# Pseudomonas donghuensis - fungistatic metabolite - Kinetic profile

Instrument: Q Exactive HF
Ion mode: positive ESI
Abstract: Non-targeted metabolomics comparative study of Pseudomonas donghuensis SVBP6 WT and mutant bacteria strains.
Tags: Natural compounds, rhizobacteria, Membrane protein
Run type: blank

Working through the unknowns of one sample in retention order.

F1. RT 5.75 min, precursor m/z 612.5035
57.0704 12 C4H9+
74.0969 100
303.3252 4
Call: Ion formula C32H70NO9+; adduct and structure open. This scan alone may not settle the call.

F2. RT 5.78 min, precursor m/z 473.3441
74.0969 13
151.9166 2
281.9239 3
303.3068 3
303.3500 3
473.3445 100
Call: Ion formula C24H50NaO7+; adduct and structure open. Another ion of the same compound would help confirm this.

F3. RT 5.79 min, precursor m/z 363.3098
57.0704 45 C4H9+
71.0859 34 C5H11+
85.1015 19 C6H13+
89.0601 100
107.0701 7 C4H11O3+
133.0860 18
195.1223 8 C8H19O5+
222.9298 6
303.3181 6
Call: [M+H]+ of C20H42O5; probably 3,6,9,12-Tetraoxatetracosan-1-ol, CCCCCCCCCCCCOCCOCCOCCOCCO or a near isomer. Class: Organooxygen compounds.
Possible structures for C20H42O5 [M+H]+ (probability): 3,6,9,12-Tetraoxatetracosan-1-ol, CCCCCCCCCCCCOCCOCCOCCOCCO 0.79 | not listed 0.21

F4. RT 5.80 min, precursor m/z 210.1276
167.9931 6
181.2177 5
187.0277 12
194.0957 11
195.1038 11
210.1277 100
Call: Ion formula probably C15H16N+.

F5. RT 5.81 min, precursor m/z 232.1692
117.0613 2
137.0239 2
143.9963 2
144.1544 2
152.9112 2
161.0835 19 C10H11NO+•
174.1279 12 C12H16N+ (C3H6O lost)
232.1692 100 C15H22NO+ (precursor)
Call: Ion C15H22NO+, likely [M+H]+ of C15H21NO; structure open.

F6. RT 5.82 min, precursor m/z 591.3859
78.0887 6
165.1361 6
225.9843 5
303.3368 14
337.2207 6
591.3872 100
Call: Ion formula probably C29H60KO9+. Another ion of the same compound would help confirm this.

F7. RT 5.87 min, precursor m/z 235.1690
57.0705 40 C4H9+ (piece *C(C)(C)C)
123.0440 3 C7H7O2+
179.1065 35 C11H15O2+ (piece *c1cc(C=O)cc(C(C)(C)C)c1O)
219.8767 3
235.1690 100 C15H23O2+ (precursor)
Call: Likely 3,5-Ditert-butyl-4-hydroxybenzaldehyde, CC(C)(C)c1cc(C=O)cc(C(C)(C)C)c1O (C15H22O2, [M+H]+).
Possible structures for C15H22O2 [M+H]+ (probability): 3,5-Ditert-butyl-4-hydroxybenzaldehyde, CC(C)(C)c1cc(C=O)cc(C(C)(C)C)c1O 0.88 | 3,5-Di-tert-butylsalicylaldehyde, CC(C)(C)c1cc(C=O)c(O)c(C(C)(C)C)c1 0.06 | not listed 0.06

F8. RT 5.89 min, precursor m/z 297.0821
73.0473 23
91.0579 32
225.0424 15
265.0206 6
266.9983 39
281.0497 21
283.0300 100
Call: Reads as iron adduct ion (FeC10H25O4S+).

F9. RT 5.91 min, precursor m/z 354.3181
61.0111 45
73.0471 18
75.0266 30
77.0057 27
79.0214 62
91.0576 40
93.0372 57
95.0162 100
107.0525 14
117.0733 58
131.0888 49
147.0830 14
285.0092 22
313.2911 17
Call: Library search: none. No confident formula.

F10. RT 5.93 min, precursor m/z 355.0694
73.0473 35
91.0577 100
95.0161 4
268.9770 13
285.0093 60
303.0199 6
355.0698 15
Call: Reads as siloxane background ion.

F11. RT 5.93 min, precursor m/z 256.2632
57.0706 23 C4H9+
60.0452 3 C2H6NO+
69.0704 2 C5H9+
71.0860 18 C5H11+
74.0603 4 C3H8NO+
83.0857 2 C6H11+
85.1018 2 C6H13+
85.9932 2
88.0762 14 C4H10NO+
102.0918 8 C5H12NO+
116.1067 2 C6H14NO+
144.1744 7 C9H22N+
223.0344 4
256.2627 100 C16H34NO+ (precursor)
Call: [M+H]+ of C16H33NO; probably Palmitamide, CCCCCCCCCCCCCCCC(N)=O or a near isomer. Class: Fatty Acyls.
Possible structures for C16H33NO [M+H]+ (probability): Palmitamide, CCCCCCCCCCCCCCCC(N)=O 0.84 | not listed 0.16

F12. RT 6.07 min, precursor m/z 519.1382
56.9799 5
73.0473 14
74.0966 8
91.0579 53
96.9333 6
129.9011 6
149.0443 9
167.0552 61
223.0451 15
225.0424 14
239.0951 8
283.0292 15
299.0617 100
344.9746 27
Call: Reads as siloxane background ion.

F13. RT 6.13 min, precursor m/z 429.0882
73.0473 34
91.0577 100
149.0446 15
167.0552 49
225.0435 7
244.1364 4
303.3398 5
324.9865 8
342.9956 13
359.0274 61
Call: Reads as siloxane background ion.

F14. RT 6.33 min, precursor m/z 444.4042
74.0969 100 C4H12N+
139.8484 5
165.1976 4
219.9207 12
219.9470 13
303.3217 8
Call: Ion formula probably C26H54NO4+. Class: Glycerolipids.

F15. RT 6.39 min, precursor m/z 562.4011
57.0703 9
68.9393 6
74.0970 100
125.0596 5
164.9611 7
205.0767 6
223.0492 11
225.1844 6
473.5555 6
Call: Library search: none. No confident formula. Low-mass fragments fit 125.0596 C7H9O2+, 57.0703 C4H9+.

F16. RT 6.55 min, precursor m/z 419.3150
57.0705 39 C4H9+
71.0861 66 C5H11+
85.1016 44 C6H13+
149.0232 100 C8H5O3+
303.3216 5
Call: Ion C26H43O4+, likely [M+H]+ of C26H42O4; structure open. Class: Benzene and substituted derivatives.
Possible structures for C26H42O4 [M+H]+ (probability): Diisononyl phthalate, CC(C)CCCCCCOC(=O)c1ccccc1C(=O)OCCCCCCC(C)C 0.30 | Bis(3,5,5-trimethylhexyl) phthalate, CC(CCOC(=O)c1ccccc1C(=O)OCCC(C)CC(C)(C)C)CC(C)(C)C 0.05 | bis(2,4-dimethylheptyl) benzene-1,2-dicarboxylate, CCCC(C)CC(C)COC(=O)c1ccccc1C(=O)OCC(C)CC(C)CCC 0.03 | not listed 0.62

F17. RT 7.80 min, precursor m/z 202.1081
58.0658 8 C3H8N+
73.0290 26
93.0452 8 C5H5N2+
120.0556 16 C6H6N3+ (C4H6N2 lost)
130.0864 9
161.0820 100 C8H9N4+ (C2H3N lost)
162.0906 4
175.0982 6 C9H11N4+ (HCN lost)
179.0924 10
202.1079 41 C10H12N5+ (precursor)
Call: Ion formula C10H12N5+; adduct and structure open. This scan alone may not settle the call.

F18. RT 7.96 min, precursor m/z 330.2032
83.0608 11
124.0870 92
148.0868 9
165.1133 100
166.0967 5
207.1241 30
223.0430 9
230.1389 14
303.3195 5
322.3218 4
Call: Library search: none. Ranked ion formulas (unconfirmed): C16H24N7O+, score 0.18. Low-mass fragments fit 165.1133 C8H13N4+, 124.0870 C6H10N3+, 83.0608 C4H7N2+.

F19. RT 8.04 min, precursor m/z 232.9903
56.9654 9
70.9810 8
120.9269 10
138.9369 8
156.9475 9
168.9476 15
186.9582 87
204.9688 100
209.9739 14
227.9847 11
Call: Reads as inorganic or metal-containing ion.

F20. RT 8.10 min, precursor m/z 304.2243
58.0657 100 C3H8N+
124.0869 10 C6H10N3+
181.1443 16 C9H17N4+
Call: Ion C15H26N7+, likely [M+H]+ of C15H25N7; structure open.

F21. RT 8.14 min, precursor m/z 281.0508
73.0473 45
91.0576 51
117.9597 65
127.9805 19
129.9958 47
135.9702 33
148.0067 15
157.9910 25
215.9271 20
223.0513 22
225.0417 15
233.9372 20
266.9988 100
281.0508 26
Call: Reads as siloxane background ion. This scan alone may not settle the call.

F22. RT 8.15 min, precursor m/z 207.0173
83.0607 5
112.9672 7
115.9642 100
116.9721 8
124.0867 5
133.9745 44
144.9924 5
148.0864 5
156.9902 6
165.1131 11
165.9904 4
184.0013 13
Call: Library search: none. No confident formula.

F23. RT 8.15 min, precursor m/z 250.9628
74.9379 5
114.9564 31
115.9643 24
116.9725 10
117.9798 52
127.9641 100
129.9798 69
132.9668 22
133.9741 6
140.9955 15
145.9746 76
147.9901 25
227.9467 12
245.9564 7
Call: Reads as inorganic or metal-containing ion.

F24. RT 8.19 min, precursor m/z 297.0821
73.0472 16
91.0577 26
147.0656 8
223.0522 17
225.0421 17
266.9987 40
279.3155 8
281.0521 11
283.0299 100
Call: Reads as iron adduct ion (FeC10H25O4S+).

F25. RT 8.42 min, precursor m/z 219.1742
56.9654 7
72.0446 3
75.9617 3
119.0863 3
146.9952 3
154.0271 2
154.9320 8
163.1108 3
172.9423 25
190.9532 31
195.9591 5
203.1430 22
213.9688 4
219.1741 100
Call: Ion formula C15H23O+; adduct and structure open.

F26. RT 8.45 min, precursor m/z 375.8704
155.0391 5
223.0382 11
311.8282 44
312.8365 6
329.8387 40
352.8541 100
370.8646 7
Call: Reads as inorganic or metal-containing ion.

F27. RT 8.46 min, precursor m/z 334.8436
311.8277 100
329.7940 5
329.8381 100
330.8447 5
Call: Reads as inorganic or metal-containing ion.

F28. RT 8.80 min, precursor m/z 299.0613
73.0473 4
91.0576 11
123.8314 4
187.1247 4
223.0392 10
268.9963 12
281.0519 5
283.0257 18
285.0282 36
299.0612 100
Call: Reads as metal adduct ion.

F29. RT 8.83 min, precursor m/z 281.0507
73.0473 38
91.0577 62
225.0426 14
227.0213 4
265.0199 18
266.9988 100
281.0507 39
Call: Reads as siloxane background ion.
